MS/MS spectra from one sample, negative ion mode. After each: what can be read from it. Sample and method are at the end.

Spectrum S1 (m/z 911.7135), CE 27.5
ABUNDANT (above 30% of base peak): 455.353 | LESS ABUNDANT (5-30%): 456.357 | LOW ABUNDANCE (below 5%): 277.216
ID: Tentative composition C60H95O6-.

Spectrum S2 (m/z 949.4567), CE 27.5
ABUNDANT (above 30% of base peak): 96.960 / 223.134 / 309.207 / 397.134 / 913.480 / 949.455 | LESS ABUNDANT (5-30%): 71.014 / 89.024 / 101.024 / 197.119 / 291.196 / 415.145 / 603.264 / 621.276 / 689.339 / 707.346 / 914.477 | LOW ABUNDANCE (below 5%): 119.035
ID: Small ions: 101.024 C4H5O3-, 71.014 C3H3O2-. No formula scored well. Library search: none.

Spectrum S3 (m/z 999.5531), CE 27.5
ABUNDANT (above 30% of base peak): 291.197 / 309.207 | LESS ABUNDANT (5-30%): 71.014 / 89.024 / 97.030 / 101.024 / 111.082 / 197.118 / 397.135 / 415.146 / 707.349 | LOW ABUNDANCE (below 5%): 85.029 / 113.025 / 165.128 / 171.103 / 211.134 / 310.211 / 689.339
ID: Small ions: 111.082 C7H11O-, 101.024 C4H5O3-, 97.030 C5H5O2-, 89.024 C3H5O3-, 71.014 C3H3O2-. No formula scored well. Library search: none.

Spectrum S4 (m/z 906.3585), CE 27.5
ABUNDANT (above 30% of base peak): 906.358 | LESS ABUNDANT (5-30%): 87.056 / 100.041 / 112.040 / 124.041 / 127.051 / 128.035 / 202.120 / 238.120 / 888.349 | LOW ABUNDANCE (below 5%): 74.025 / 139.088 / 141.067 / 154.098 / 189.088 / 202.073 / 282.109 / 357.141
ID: Mass differences fit H2O to 888.349. Small ions: 139.088 C7H11N2O-, 128.035 C5H6NO3-, 124.041 C6H6NO2-, 112.040 C5H6NO2-, 100.041 C4H6NO2-, 87.056 C3H7N2O-, 74.025 C2H4NO2-. No formula scored well. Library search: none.

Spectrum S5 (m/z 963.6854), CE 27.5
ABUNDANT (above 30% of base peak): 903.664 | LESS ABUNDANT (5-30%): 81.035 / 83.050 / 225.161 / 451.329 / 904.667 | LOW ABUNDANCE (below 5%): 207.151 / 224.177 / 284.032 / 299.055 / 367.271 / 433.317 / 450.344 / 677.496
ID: Tentative composition C50H91N8O10-.

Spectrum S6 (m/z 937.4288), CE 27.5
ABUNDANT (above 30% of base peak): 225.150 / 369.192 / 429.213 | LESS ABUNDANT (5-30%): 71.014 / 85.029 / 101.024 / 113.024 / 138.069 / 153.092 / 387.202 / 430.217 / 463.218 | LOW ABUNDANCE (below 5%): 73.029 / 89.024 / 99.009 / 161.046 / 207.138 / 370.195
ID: Tentative composition C43H69O22-.
Annotated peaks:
463.218 = C21H35O11-
369.192 = C19H29O7-
225.150 = C13H21O3-
153.092 = C9H13O2-
113.024 = C5H5O3-
101.024 = C4H5O3-
89.024 = C3H5O3-
85.029 = C4H5O2-
73.029 = C3H5O2-
71.014 = C3H3O2-

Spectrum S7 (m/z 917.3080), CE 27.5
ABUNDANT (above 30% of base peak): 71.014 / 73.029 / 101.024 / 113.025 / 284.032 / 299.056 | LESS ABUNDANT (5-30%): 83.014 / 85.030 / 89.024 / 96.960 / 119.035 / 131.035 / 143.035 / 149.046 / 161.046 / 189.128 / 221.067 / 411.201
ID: Small ions: 119.035 C4H7O4-, 113.025 C5H5O3-, 101.024 C4H5O3-, 89.024 C3H5O3-, 85.030 C4H5O2-, 83.014 C4H3O2-, 73.029 C3H5O2-, 71.014 C3H3O2-. No formula scored well. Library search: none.

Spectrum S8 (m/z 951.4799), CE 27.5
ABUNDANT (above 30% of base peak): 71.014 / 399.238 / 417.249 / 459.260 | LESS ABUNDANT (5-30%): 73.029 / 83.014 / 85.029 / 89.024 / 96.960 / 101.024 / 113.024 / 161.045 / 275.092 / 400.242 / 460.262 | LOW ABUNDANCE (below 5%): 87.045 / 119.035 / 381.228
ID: Small ions: 113.024 C5H5O3-, 101.024 C4H5O3-, 89.024 C3H5O3-, 85.029 C4H5O2-, 83.014 C4H3O2-, 73.029 C3H5O2-, 71.014 C3H3O2-. No formula scored well. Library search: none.

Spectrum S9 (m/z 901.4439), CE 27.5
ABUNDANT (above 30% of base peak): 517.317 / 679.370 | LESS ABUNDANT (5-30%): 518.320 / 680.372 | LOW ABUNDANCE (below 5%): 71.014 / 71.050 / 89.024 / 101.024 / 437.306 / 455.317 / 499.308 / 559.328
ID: Ion C44H69O19-, likely [M+CH3COO]- of C42H66O17; structure open.

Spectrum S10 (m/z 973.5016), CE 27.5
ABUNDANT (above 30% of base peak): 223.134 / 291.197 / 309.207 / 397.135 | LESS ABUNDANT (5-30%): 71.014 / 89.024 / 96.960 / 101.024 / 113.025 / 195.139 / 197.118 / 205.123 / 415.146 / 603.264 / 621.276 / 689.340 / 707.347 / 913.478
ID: Small ions: 113.025 C5H5O3-, 101.024 C4H5O3-, 89.024 C3H5O3-, 71.014 C3H3O2-. No formula scored well. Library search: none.

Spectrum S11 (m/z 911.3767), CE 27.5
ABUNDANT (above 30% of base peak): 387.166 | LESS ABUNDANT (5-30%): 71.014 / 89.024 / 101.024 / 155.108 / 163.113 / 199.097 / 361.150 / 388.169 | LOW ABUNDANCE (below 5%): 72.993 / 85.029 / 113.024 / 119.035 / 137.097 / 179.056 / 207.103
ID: Small ions: 155.108 C9H15O2-, 101.024 C4H5O3-, 89.024 C3H5O3-, 71.014 C3H3O2-. No formula scored well. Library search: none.

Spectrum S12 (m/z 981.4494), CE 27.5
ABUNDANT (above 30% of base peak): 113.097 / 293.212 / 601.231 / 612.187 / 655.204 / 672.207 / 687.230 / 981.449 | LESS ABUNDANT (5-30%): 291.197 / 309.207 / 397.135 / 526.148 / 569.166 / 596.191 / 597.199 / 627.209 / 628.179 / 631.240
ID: Small ions: 113.097 C7H13O-. No formula scored well. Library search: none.

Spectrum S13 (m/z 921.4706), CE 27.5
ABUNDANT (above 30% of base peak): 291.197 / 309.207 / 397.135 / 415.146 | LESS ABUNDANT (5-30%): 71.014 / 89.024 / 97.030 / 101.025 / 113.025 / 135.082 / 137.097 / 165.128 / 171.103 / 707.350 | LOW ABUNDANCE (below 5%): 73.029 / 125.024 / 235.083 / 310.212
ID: Tentative composition C44H73O20-.
Annotated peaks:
707.350 = C33H55O16-
415.146 = C15H27O13-
309.207 = C18H29O4-
291.197 = C18H27O3-
171.103 = C9H15O3-
165.128 = C11H17O-
137.097 = C9H13O-
135.082 = C9H11O-
125.024 = C6H5O3-
113.025 = C5H5O3-
101.025 = C4H5O3-
97.030 = C5H5O2-
89.024 = C3H5O3-
71.014 = C3H3O2-

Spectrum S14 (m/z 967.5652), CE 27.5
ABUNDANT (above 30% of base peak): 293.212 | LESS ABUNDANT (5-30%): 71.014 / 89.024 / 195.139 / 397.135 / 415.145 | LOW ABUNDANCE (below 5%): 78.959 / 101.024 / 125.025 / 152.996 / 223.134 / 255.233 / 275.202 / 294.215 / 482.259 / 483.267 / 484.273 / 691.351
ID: Small ions: 89.024 C3H5O3-, 71.014 C3H3O2-. No formula scored well. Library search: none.

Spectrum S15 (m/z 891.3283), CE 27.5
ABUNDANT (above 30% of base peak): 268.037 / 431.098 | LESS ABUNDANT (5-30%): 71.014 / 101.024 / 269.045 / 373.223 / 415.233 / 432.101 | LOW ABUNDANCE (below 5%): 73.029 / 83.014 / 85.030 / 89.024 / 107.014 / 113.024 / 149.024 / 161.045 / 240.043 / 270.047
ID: Small ions: 101.024 C4H5O3-, 71.014 C3H3O2-. No formula scored well. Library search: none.

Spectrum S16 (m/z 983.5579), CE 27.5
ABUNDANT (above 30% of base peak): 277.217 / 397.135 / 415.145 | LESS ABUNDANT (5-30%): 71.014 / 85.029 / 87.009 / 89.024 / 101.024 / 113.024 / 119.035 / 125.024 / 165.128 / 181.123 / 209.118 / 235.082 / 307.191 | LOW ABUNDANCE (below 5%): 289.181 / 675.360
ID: Small ions: 125.024 C6H5O3-, 113.024 C5H5O3-, 101.024 C4H5O3-, 89.024 C3H5O3-, 87.009 C3H3O3-, 85.029 C4H5O2-, 71.014 C3H3O2-. No formula scored well. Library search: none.

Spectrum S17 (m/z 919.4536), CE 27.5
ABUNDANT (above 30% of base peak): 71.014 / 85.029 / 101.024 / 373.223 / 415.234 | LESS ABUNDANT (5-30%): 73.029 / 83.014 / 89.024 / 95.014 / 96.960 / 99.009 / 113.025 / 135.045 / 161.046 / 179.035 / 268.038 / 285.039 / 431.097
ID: Tentative composition C44H71O20-.
Annotated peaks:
415.234 = C21H35O8-
373.223 = C19H33O7-
268.038 = C15H8O5-•
179.035 = C9H7O4-
161.046 = C6H9O5-
135.045 = C8H7O2-
113.025 = C5H5O3-
101.024 = C4H5O3-
99.009 = C4H3O3-
95.014 = C5H3O2-
89.024 = C3H5O3-
85.029 = C4H5O2-
83.014 = C4H3O2-
73.029 = C3H5O2-
71.014 = C3H3O2-

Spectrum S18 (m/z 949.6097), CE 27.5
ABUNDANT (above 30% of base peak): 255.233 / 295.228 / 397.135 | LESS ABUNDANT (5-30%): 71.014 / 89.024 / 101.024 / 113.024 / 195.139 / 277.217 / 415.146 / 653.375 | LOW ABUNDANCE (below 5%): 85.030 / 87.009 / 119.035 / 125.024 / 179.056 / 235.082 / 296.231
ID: Small ions: 113.024 C5H5O3-, 101.024 C4H5O3-, 89.024 C3H5O3-, 71.014 C3H3O2-. No formula scored well. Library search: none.

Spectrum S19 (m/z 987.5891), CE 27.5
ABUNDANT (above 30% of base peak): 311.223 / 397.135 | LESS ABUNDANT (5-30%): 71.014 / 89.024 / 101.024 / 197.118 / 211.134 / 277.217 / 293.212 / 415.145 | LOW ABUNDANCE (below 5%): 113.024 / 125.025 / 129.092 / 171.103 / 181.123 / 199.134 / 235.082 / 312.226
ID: Small ions: 101.024 C4H5O3-, 89.024 C3H5O3-, 71.014 C3H3O2-. No formula scored well. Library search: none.

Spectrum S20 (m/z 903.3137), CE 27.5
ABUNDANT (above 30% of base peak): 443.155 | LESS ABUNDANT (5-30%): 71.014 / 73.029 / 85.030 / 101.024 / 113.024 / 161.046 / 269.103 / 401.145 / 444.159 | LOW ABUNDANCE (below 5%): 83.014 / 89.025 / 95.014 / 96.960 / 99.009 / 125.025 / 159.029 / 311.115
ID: Small ions: 113.024 C5H5O3-, 101.024 C4H5O3-, 85.030 C4H5O2-, 73.029 C3H5O2-, 71.014 C3H3O2-. No formula scored well. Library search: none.

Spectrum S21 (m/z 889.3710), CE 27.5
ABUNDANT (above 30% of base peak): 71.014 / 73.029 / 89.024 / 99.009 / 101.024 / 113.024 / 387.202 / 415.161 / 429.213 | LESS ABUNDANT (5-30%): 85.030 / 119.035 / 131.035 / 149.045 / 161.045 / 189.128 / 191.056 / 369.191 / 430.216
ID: Tentative composition C41H61O21-. Likely class: Steroids and steroid derivatives.
Annotated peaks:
191.056 = C7H11O6-
189.128 = C13H17O-
161.045 = C6H9O5-
149.045 = C5H9O5-
131.035 = C5H7O4-
119.035 = C4H7O4-
113.024 = C5H5O3-
101.024 = C4H5O3-
99.009 = C4H3O3-
89.024 = C3H5O3-
85.030 = C4H5O2-
73.029 = C3H5O2-
71.014 = C3H3O2-

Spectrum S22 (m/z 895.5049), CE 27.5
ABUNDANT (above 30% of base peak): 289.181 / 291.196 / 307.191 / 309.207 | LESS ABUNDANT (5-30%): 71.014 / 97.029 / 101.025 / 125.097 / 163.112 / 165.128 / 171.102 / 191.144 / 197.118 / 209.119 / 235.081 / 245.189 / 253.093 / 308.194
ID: Small ions: 125.097 C8H13O-, 101.025 C4H5O3-, 97.029 C5H5O2-, 71.014 C3H3O2-. No formula scored well. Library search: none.

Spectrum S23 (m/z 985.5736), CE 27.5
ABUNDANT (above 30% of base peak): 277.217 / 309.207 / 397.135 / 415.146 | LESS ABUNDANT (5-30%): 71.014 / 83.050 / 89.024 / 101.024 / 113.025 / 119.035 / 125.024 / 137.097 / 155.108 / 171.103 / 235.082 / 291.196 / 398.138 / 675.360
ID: Small ions: 155.108 C9H15O2-, 137.097 C9H13O-, 125.024 C6H5O3-, 113.025 C5H5O3-, 101.024 C4H5O3-, 89.024 C3H5O3-, 83.050 C5H7O-, 71.014 C3H3O2-. No formula scored well. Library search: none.

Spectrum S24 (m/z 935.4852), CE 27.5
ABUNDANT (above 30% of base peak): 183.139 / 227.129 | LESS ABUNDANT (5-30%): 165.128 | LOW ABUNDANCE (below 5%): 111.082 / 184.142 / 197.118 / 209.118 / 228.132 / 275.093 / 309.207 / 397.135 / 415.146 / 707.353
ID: Tentative composition C45H75O20-.
Annotated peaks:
227.129 = C12H19O4-
183.139 = C11H19O2-
165.128 = C11H17O-

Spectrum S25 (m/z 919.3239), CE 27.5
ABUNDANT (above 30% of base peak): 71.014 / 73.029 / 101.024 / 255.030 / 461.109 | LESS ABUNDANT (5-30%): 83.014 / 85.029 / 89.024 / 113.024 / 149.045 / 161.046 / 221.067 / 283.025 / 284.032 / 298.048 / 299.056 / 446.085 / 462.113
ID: Small ions: 113.024 C5H5O3-, 101.024 C4H5O3-, 89.024 C3H5O3-, 85.029 C4H5O2-, 83.014 C4H3O2-, 73.029 C3H5O2-, 71.014 C3H3O2-. No formula scored well. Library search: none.

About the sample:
Study organism: Boehmeria nivea
Mass spectrometer: Q Exactive
Dataset: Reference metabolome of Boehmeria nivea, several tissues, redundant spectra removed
